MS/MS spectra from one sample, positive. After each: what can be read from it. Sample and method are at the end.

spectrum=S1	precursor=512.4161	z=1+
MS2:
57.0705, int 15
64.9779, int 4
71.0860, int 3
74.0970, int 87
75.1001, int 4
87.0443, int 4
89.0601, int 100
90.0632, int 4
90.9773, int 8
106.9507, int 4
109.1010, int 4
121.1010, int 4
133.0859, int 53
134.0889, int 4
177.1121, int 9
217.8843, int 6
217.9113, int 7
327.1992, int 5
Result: Best ion formula, uncertain: C26H58NO8+. Class: Organooxygen compounds. Estimated probability 0.89. Retention 623 s.
Assigned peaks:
  57.0705 C4H9+
  89.0601 C4H9O2+
  133.0859 C6H13O3+
  177.1121 C8H17O4+

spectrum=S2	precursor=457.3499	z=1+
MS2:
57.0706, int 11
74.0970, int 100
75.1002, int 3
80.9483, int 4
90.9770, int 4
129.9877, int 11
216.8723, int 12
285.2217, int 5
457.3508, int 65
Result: Ion formula C24H50NaO6+; adduct and structure open. This ion alone may not settle the call. Much of the strong signal is not assigned to this ion. Retention 624 s.

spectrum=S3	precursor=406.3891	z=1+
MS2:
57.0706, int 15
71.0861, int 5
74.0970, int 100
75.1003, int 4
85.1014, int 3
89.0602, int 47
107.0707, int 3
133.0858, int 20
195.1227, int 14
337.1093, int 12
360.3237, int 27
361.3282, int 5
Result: Best ion formula, uncertain: C23H52NO4+. Estimated probability 0.78. Retention 627 s.
Assigned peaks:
  57.0706 C4H9+
  71.0861 C5H11+

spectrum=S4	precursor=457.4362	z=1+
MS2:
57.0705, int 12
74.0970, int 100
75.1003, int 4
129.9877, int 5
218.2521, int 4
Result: Best ion formula, uncertain: C27H57N2O3+. This scan alone may not settle the call. Estimated probability 0.69. Retention 629 s.
Assigned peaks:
  57.0705 C4H9+
  74.0970 C4H12N+

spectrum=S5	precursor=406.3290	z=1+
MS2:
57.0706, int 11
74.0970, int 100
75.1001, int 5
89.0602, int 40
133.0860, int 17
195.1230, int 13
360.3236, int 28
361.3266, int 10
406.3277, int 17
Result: Best ion formula, uncertain: C23H45NNaO3+. Estimated probability 0.53. Retention 629 s.
Assigned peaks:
  57.0706 C4H9+
  74.0970 C4H12N+
  360.3236 C22H43NNaO+
  406.3277 precursor

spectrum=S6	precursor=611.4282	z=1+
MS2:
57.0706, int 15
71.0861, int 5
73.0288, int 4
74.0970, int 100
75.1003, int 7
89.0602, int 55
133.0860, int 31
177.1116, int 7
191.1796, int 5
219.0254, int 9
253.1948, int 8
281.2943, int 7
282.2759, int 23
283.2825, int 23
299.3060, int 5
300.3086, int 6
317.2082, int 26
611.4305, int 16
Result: Best ion formula, uncertain: C36H60NaO6+. This ion alone may not settle the call. Much of the strong signal is not assigned to this ion. Retention 630 s.

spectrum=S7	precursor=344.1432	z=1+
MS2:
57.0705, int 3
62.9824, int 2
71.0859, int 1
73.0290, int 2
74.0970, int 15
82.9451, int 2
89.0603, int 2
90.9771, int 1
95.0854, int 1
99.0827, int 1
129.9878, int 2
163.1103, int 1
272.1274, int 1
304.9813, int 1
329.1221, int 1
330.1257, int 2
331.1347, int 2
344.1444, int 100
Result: Fragments with one fitting formula: 95.0854 C7H11+, 89.0603 C4H9O2+, 74.0970 C4H12N+, 73.0290 C3H5O2+, 71.0859 C5H11+, 57.0705 C4H9+. Candidate ion formulas, none certain: C18H22N3O2S+, score 0.30. Retention 630 s.

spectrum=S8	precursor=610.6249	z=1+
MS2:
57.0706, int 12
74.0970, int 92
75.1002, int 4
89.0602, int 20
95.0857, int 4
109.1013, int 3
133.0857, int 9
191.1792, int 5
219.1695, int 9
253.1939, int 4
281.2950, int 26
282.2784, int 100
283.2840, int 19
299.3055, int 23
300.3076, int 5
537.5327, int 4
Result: Fragments with one fitting formula: 89.0602 C4H9O2+, 74.0970 C4H12N+. Retention 632 s.

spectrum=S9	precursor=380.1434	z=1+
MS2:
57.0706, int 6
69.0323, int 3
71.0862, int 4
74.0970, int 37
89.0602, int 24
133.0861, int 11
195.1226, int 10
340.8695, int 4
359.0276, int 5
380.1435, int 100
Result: Fragments with one fitting formula: 133.0861 C6H13O3+, 89.0602 C4H9O2+, 74.0970 C4H12N+. Retention 633 s.

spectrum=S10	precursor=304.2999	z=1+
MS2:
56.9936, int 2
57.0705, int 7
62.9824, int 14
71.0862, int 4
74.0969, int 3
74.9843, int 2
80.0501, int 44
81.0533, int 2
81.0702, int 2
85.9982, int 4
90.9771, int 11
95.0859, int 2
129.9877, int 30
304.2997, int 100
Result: Cetylpyridinium, CCCCCCCCCCCCCCCC[n+]1ccccc1 or a close isomer (C21H38N, [M]+). Retention 634 s.

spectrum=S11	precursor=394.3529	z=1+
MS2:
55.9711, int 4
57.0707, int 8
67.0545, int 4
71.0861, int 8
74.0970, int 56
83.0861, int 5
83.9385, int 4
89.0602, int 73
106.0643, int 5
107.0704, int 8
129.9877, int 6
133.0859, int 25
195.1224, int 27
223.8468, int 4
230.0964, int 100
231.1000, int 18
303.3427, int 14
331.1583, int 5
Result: Best ion formula, uncertain: C21H48NO5+. Estimated probability 0.52. Retention 634 s.
Assigned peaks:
  57.0707 C4H9+
  67.0545 C5H7+
  71.0861 C5H11+
  83.0861 C6H11+
  107.0704 C4H11O3+
  195.1224 C8H19O5+

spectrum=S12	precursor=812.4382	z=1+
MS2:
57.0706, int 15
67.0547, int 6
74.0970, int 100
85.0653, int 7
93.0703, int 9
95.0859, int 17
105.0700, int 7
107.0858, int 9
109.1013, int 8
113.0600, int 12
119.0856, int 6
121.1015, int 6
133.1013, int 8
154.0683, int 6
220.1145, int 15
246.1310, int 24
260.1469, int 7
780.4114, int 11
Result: Fragments with one fitting formula: 133.1013 C10H13+, 121.1015 C9H13+, 119.0856 C9H11+, 113.0600 C6H9O2+, 109.1013 C8H13+, 107.0858 C8H11+, 105.0700 C8H9+, 95.0859 C7H11+, 93.0703 C7H9+, 85.0653 C5H9O+, 74.0970 C4H12N+, 67.0547 C5H7+. Retention 634 s.

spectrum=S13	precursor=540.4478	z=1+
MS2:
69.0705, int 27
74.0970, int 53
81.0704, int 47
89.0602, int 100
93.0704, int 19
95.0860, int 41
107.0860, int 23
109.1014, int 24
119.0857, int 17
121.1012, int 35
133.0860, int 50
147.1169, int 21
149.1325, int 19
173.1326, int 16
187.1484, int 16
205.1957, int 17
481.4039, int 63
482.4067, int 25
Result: Ion formula C28H62NO8+; adduct and structure open. Class: Organooxygen compounds. This scan alone may not settle the call. Estimated probability 0.92. Retention 635 s.
Assigned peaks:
  69.0705 C5H9+
  81.0704 C6H9+
  93.0704 C7H9+
  95.0860 C7H11+
  107.0860 C8H11+
  109.1014 C8H13+
  119.0857 C9H11+
  121.1012 C9H13+
  147.1169 C11H15+
  149.1325 C11H17+
  173.1326 C13H17+
  187.1484 C14H19+
  205.1957 C15H25+

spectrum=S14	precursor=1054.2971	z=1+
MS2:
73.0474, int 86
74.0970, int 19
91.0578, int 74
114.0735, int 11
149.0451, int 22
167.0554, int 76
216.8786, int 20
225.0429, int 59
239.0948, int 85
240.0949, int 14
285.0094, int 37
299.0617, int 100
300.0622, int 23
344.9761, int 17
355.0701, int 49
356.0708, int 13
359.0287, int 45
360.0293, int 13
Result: Likely siloxane background ion. Estimated probability 0.95. Retention 635 s.

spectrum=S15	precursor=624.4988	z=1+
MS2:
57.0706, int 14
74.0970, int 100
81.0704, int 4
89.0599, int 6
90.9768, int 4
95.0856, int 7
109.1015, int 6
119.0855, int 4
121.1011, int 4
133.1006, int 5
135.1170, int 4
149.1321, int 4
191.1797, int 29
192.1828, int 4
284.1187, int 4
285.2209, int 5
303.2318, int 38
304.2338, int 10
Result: Best ion formula, uncertain: C40H66NO4+. Estimated probability 0.79. Retention 636 s.
Assigned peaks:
  57.0706 C4H9+
  95.0856 C7H11+
  109.1015 C8H13+
  119.0855 C9H11+
  121.1011 C9H13+
  133.1006 C10H13+
  135.1170 C10H15+
  191.1797 C14H23+
  285.2209 C20H29O+
  303.2318 C20H31O2+

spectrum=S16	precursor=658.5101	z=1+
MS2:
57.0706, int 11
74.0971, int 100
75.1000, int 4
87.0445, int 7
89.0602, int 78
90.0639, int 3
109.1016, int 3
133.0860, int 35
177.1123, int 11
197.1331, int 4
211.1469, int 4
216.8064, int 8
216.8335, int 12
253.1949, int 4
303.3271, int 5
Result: Best ion formula, uncertain: C33H72NO11+. This spectrum alone may not be enough to confirm it. Estimated probability 0.80. Retention 636 s.
Assigned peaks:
  57.0706 C4H9+
  87.0445 C4H7O2+
  89.0602 C4H9O2+
  133.0860 C6H13O3+
  177.1123 C8H17O4+

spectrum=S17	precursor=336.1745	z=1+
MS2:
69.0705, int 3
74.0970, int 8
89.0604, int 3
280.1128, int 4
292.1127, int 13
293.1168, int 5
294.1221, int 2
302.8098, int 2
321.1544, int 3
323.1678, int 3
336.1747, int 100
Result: Precursor loses C4H8 to 280.1128. Fragments with one fitting formula: 74.0970 C4H12N+, 69.0705 C5H9+. Retention 637 s.

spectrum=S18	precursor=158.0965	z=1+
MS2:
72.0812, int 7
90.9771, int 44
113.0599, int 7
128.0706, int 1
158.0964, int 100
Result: Best ion formula, uncertain: C11H12N+. May be an in-source fragment. Retention 638 s.

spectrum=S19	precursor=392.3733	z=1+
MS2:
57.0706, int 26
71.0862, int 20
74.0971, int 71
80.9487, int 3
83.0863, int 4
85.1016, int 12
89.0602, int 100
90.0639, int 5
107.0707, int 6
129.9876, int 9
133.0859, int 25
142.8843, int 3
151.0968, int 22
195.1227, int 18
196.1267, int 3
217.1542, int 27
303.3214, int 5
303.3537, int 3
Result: Best ion formula, uncertain: C22H50NO4+. Class: Organooxygen compounds. Estimated probability 0.89. Retention 639 s.
Assigned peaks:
  57.0706 C4H9+
  71.0862 C5H11+
  85.1016 C6H13+
  107.0707 C4H11O3+
  151.0968 C6H15O4+

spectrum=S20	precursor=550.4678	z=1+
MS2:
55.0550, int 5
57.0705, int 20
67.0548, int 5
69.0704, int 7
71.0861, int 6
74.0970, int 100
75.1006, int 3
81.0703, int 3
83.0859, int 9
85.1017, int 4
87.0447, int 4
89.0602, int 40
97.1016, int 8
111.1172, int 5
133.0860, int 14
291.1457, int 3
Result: Best ion formula, uncertain: C30H64NO7+. Estimated probability 0.84. Retention 639 s.
Assigned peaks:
  55.0550 C4H7+
  57.0705 C4H9+
  67.0548 C5H7+
  69.0704 C5H9+
  71.0861 C5H11+
  83.0859 C6H11+
  85.1017 C6H13+
  97.1016 C7H13+
  111.1172 C8H15+

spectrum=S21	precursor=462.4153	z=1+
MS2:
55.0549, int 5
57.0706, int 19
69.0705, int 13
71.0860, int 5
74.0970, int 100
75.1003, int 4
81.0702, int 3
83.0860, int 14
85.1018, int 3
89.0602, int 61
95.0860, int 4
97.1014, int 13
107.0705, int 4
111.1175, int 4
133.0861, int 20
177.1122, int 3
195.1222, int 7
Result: Best ion formula, uncertain: C26H56NO5+. Estimated probability 0.78. Retention 640 s.
Assigned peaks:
  55.0549 C4H7+
  57.0706 C4H9+
  69.0705 C5H9+
  71.0860 C5H11+
  83.0860 C6H11+
  95.0860 C7H11+
  97.1014 C7H13+
  195.1222 C8H19O5+

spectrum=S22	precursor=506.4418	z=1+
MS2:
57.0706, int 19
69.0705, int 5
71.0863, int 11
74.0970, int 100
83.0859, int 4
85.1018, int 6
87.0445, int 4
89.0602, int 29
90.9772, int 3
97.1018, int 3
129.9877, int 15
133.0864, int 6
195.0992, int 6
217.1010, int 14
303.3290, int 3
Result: Best ion formula, uncertain: C28H60NO6+. Estimated probability 0.84. Retention 640 s.
Assigned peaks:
  57.0706 C4H9+
  69.0705 C5H9+
  71.0863 C5H11+
  85.1018 C6H13+
  87.0445 C4H7O2+

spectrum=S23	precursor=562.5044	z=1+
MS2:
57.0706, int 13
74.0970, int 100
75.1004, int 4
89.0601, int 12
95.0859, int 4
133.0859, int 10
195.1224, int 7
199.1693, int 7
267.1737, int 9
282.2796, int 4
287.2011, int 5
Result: Candidate ion formulas, none certain: C32H68NO6+, score 0.75. Assuming C32H68NO6+: fragments: 282.2796 C18H36NO+, 199.1693 C12H23O2+, 195.1224 C8H19O5+, 57.0706 C4H9+. Retention 640 s.

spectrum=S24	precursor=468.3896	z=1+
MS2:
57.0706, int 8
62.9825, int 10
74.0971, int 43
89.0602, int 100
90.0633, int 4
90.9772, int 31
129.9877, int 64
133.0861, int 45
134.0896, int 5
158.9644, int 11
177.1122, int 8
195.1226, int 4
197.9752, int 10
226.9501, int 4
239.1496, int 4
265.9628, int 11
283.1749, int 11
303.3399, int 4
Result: Best ion formula, uncertain: C24H54NO7+. Estimated probability 0.58. Retention 640 s.
Assigned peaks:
  57.0706 C4H9+
  283.1749 C12H27O7+

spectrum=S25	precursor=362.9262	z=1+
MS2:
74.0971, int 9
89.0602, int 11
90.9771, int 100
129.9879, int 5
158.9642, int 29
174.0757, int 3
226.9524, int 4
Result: Reads as salt cluster ion (C5H5O10Na6+). Estimated probability 0.94. Retention 641 s.

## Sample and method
Source given for the study: environmental samples
Instrument: Q Exactive HF
Study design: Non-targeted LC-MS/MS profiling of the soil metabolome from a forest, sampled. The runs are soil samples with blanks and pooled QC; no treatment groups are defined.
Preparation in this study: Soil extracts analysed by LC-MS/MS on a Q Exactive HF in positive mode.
Sample metadata: setting: forest; method: positive mode LC-MS/MS, Q Exactive HF; material: forest soil
Project: Tuebingen Forest Soil Meta-Metabolome
